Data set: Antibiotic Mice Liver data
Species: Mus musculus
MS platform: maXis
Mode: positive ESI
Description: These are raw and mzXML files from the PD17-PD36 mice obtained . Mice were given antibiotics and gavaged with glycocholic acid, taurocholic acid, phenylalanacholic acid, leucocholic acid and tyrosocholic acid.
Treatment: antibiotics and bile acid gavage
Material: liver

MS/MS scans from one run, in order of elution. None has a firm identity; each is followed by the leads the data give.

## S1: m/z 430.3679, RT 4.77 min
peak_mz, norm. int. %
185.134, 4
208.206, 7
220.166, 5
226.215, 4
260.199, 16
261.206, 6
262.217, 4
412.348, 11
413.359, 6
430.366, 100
Best ion formula, uncertain: C28H48NO2+.

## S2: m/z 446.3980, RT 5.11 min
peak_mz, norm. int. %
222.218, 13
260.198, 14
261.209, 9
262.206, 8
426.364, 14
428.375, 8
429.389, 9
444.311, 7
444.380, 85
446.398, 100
Best ion formula, uncertain: C29H52NO2+. A better scan would help confirm this.

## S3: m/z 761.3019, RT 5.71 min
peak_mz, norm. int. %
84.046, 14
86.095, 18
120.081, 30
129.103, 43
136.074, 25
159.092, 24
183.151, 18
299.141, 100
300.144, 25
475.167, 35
Best ion formula, uncertain: C39H45N4O12+.
Candidates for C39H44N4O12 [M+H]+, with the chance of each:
- 0.30 Bilirubin glucuronide, C=CC1=C(C)C(=Cc2[nH]c(Cc3[nH]c(C=C4NC(=O)C(C)=C4C=C)c(C)c3CCC(=O)O)c(CCC(=O)OC3OC(C(=O)O)C(O)C(O)C3O)c2C)NC1=O
- 0.06 mono(glucosyluronic acid)bilirubin, C=CC1=C(C)C(=Cc2[nH]c(Cc3[nH]c(C=C4NC(=O)C(C)=C4C=C)c(C)c3CCC(=O)OC3OC(C(=O)O)C(O)C(O)C3O)c(CCC(=O)O)c2C)NC1=O
- 0.06 C=CC1=C(C)C(=Cc2[nH]c(Cc3[nH]c(C=C4NC(=O)C(C)=C4C=C)c(C)c3CCC(=O)O)c(CCC(=O)OC3C(O)OC(C(=O)O)C(O)C3O)c2C)NC1=O
- 0.03 C=CC1=C(C)C(=Cc2[nH]c(Cc3[nH]c(C=C4NC(=O)C(C)=C4C=C)c(C)c3CCC(=O)OC3C(O)C(O)OC(C(=O)O)C3O)c(CCC(=O)O)c2C)NC1=O
- 0.55 none of these
Peaks:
- 86.095 C5H12N+
- 120.081 C8H10N+
- 129.103 C6H13N2O+
- 136.074 C6H8N4+•
- 159.092 C10H11N2+
- 475.167 C18H27N4O11+

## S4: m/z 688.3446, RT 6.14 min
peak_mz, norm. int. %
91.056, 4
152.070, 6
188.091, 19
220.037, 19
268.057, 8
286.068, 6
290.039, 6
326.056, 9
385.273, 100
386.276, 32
Best ion formula, uncertain: C33H55NO12P+.
Candidates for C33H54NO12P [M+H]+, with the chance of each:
- 0.33 CCC=CCC=CCC=CCC=CCC=CCC=CCCC(=O)OC(CO)COP(=O)(O)OCCNCC1(O)OCC(O)C(O)C1O
- 0.14 CCC=CCC=CCC=CCC=CCC=CCC=CCCC(=O)OCC(O)COP(=O)(O)OCCNCC1(O)OCC(O)C(O)C1O
- 0.53 none of these
Peaks:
- 152.070 C8H10NO2+
- 188.091 C8H14NO4+
- 268.057 C8H15NO7P+
- 286.068 C8H17NO8P+
- 326.056 C17H13NO4P+
- 385.273 C25H37O3+

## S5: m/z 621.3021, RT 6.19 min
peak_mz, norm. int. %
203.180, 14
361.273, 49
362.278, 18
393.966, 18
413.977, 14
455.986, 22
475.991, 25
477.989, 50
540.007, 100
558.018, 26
Composition C29H50O12P+; not identified further. Some main peaks are unassigned, so the spectrum may be mixed.

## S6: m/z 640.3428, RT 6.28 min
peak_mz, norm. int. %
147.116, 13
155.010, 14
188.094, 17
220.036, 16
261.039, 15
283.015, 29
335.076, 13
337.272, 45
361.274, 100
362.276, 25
Best ion formula, uncertain: C29H55NO12P+. A better scan would help confirm this.
Candidates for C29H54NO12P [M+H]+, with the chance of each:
- 0.12 CCCCCC=CCC=CCCCCCCCC(=O)OCC(O)COP(=O)(O)OCCNCC1(O)OCC(O)C(O)C1O
- 0.08 CCCCCC=CCC=CCCCCCCCC(=O)OC(CO)COP(=O)(O)OCCNCC1(O)OCC(O)C(O)C1O
- 0.80 none of these
Peaks:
- 147.116 C11H15+
- 155.010 C3H8O5P+
- 220.036 C7H11NO5P+
- 261.039 C13H9O6+
- 283.015 C15H8O4P+
- 335.076 C16H15O8+
- 337.272 C21H37O3+
- 361.274 C23H37O3+

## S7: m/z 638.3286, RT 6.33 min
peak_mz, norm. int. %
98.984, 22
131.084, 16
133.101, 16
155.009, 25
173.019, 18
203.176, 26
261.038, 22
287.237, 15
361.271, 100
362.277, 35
Small ions: 133.101 C10H13+. No formula scored well. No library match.

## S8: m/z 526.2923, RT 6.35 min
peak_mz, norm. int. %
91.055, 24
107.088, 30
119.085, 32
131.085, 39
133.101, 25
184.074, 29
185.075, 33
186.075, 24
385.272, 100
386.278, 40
Best ion formula, uncertain: C27H45NO7P+. Class: Glycerophospholipids.
Peaks:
- 91.055 C7H7+
- 119.085 C9H11+
- 131.085 C10H11+
- 133.101 C10H13+
- 186.075 C8H12NO4+
- 385.272 C25H37O3+

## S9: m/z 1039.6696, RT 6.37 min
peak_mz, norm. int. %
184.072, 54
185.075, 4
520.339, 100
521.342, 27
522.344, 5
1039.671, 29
Best ion formula, uncertain: C52H101N2O14P2+. A better scan would help confirm this. Some main peaks are unassigned, so the spectrum may be mixed.

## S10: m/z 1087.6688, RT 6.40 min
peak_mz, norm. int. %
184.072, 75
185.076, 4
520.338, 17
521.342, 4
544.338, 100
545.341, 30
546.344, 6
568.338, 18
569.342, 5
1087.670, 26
Composition C56H101N2O14P2+; not identified further. Some main peaks are unassigned, so the spectrum may be mixed.

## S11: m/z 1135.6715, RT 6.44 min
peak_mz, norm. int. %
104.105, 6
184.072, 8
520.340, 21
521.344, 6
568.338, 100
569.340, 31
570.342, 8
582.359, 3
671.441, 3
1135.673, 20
Composition C60H101N2O14P2+; not identified further. Some main peaks are unassigned, so the spectrum may be mixed.

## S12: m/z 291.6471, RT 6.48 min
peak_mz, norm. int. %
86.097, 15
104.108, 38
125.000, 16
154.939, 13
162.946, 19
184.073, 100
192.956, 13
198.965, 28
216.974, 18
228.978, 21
Small ions: 86.097 C5H12N+. No formula scored well. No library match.

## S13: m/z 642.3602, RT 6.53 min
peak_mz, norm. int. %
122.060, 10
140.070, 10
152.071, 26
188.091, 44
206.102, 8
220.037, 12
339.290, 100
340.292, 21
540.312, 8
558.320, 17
Small ions: 152.071 C8H10NO2+, 122.060 C7H8NO+. No formula scored well. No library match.

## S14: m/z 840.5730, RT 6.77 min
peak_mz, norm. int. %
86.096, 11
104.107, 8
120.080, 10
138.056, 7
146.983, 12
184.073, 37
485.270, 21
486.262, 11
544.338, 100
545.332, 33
[M+H-H2O]+ of C46H84NO11P; a weak lead is CCCCCCC=CCCCCCCCCCC(=O)OC(COC(=O)CCCC=CCC1C(O)CC(O)C1C=CC(O)CCCCC)COP(=O)([O-])OCC[N+](C)(C)C or something close to it. Class: Glycerophospholipids.
Peaks:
- 86.096 C5H12N+
- 104.107 C5H14NO+
- 120.080 C8H10N+
- 138.056 C7H8NO2+
- 146.983 C4H4O4P+
- 486.262 C24H41NO7P+
- 544.338 C28H51NO7P+

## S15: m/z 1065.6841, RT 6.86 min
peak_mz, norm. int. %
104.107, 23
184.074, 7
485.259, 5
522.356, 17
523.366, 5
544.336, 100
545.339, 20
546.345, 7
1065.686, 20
Composition C52H104N2NaO14P2+; not identified further. Some main peaks are unassigned, so the spectrum may be mixed.

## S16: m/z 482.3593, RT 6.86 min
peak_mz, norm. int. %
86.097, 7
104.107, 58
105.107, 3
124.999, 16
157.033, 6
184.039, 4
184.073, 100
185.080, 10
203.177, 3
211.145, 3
Likely the lipid LPC O-16:0 (C24H52NO6P, [M+H]+).
Peaks:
- 86.097 C5H12N+
- 104.107 C5H14NO+
- 124.999 C2H6O4P+

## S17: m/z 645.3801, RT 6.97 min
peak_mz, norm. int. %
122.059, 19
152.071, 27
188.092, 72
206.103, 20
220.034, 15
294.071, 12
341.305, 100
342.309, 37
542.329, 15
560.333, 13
Small ions: 152.071 C8H10NO2+, 122.059 C7H8NO+. No formula scored well. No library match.

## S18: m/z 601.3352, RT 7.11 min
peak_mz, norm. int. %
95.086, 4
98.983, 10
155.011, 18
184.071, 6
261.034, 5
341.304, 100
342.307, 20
Likely the lipid LPI 18:0 (C27H53O12P, [M+H]+).
Peaks:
- 98.983 H4O4P+
- 155.011 C3H8O5P+
- 341.304 C21H41O3+

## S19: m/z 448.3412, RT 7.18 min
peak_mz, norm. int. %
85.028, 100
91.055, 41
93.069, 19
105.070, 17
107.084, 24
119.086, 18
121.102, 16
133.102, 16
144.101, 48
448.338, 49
Small ions: 105.070 C8H9+, 93.069 C7H9+, 85.028 C4H5O2+. No formula scored well. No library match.

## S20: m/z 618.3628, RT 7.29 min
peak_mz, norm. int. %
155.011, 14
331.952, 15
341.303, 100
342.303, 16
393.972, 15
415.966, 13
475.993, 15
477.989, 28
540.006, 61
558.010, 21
Likely the lipid LPI 18:0 (C27H53O12P, [M+NH4]+). Some main peaks are unassigned, so the spectrum may be mixed.

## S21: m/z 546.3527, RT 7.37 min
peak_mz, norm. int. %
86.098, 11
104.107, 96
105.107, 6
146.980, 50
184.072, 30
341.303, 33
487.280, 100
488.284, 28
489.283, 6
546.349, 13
A weak lead: LPC 18:0, C26H54NO7P, [M+Na]+.
Peaks:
- 104.107 C5H14NO+
- 341.303 C21H41O3+
- 487.280 C23H45NaO7P+ loss of C3H9N
- 546.349 C26H54NNaO7P+ precursor

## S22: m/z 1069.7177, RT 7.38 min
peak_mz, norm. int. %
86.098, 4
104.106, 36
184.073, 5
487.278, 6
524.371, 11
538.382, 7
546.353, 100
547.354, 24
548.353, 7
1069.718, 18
Composition C52H108N2NaO14P2+; not identified further. Another ion of the same compound would help confirm this. Some main peaks are unassigned, so the spectrum may be mixed.

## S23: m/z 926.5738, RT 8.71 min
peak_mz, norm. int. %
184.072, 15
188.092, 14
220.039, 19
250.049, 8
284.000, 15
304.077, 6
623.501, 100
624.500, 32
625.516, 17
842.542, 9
Best ion formula, uncertain: C49H85NO13P+. A better scan would help confirm this.
Peaks:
- 188.092 C8H14NO4+
- 250.049 C15H8NO3+
- 284.000 C3H11NO12P+
- 304.077 C8H19NO9P+
- 624.500 C40H66NO4+

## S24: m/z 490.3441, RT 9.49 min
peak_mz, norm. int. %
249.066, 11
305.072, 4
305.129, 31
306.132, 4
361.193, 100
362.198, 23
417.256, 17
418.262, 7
Best ion formula, uncertain: C29H49NO3P+.
Candidates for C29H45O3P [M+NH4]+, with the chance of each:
- 0.24 CC(C)(C)c1ccc(OP(C)(=O)Oc2ccc(C(C)(C)C)cc2C(C)(C)C)c(C(C)(C)C)c1
- 0.07 bis(2,4-ditert-butylphenyl) methyl phosphite, COP(Oc1ccc(C(C)(C)C)cc1C(C)(C)C)Oc1ccc(C(C)(C)C)cc1C(C)(C)C
- 0.69 none of these
Peaks:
- 249.066 C13H14O3P+
- 305.129 C17H22O3P+
- 361.193 C21H30O3P+

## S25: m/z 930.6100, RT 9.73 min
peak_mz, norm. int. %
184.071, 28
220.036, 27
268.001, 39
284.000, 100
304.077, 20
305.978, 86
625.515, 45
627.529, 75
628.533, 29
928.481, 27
Best ion formula, uncertain: C49H89NO13P+. A better scan would help confirm this.
Peaks:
- 220.036 C7H11NO5P+
- 284.000 C3H11NO12P+
- 304.077 C8H19NO9P+

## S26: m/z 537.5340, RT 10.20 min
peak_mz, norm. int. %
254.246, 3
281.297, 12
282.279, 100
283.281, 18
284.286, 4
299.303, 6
Ranked ion formulas (unconfirmed): C34H69N2O2+ (score 0.26, explains 36%). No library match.

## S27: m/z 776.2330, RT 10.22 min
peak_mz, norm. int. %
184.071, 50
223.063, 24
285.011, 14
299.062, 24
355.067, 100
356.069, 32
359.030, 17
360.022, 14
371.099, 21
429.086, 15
Reads as siloxane background ion.

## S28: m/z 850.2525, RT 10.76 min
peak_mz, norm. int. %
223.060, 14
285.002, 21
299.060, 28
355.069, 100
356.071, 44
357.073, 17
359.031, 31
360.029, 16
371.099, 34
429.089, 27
Reads as siloxane background ion.

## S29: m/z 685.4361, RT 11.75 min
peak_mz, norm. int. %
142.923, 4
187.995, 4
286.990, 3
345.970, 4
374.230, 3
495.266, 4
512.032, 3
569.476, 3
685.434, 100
Best ion formula, uncertain: C42H63NaO4P+. Another ion of the same compound would help confirm this.

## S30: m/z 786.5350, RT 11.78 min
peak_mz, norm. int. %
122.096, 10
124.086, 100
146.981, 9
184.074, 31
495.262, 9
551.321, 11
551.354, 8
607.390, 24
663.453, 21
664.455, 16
Small ions: 124.086 C6H10N3+, 122.096 C8H12N+. No formula scored well. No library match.

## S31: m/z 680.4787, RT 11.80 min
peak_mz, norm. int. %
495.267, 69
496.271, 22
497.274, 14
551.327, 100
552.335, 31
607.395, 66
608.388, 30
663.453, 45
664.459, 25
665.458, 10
[M+NH4]+ of C42H63O4P, probably Tris(2,4-di-tert-butylphenyl)phosphate, CC(C)(C)c1ccc(OP(=O)(Oc2ccc(C(C)(C)C)cc2C(C)(C)C)Oc2ccc(C(C)(C)C)cc2C(C)(C)C)c(C(C)(C)C)c1. Class: Organic phosphoric acids and derivatives.
Candidates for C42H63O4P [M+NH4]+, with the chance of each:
- 0.80 Tris(2,4-di-tert-butylphenyl)phosphate, CC(C)(C)c1ccc(OP(=O)(Oc2ccc(C(C)(C)C)cc2C(C)(C)C)Oc2ccc(C(C)(C)C)cc2C(C)(C)C)c(C(C)(C)C)c1
- 0.20 none of these
Peaks:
- 495.267 C30H40O4P+
- 551.327 C34H48O4P+
- 552.335 C34H49O4P+•
- 663.453 C42H64O4P+ loss of NH3
- 664.459 C42H65O4P+•

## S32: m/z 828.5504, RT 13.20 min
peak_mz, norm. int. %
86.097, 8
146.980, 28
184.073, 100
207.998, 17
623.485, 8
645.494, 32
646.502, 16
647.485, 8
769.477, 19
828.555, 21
Best ion formula, uncertain: C48H79NO8P+. Class: Glycerophospholipids.
Peaks:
- 86.097 C5H12N+
- 769.477 C45H70O8P+ loss of C3H9N
- 828.555 C48H79NO8P+ precursor

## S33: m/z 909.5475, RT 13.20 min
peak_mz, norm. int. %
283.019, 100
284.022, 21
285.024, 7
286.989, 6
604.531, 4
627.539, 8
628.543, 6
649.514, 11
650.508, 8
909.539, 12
A weak lead: PI 38:4, C47H83O13P, [M+Na]+.
Peaks:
- 283.019 C6H13NaO9P+
- 909.539 C47H83NaO13P+ precursor

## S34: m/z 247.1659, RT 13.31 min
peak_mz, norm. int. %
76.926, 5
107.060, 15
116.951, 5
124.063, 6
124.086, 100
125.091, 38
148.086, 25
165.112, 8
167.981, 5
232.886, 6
Best ion formula, uncertain: C12H19N6+. The call may need more than this one scan.
Peaks:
- 107.060 C6H7N2+
- 124.086 C6H10N3+
- 148.086 C8H10N3+ loss of C4H9N3
- 165.112 C8H13N4+ loss of C4H6N2
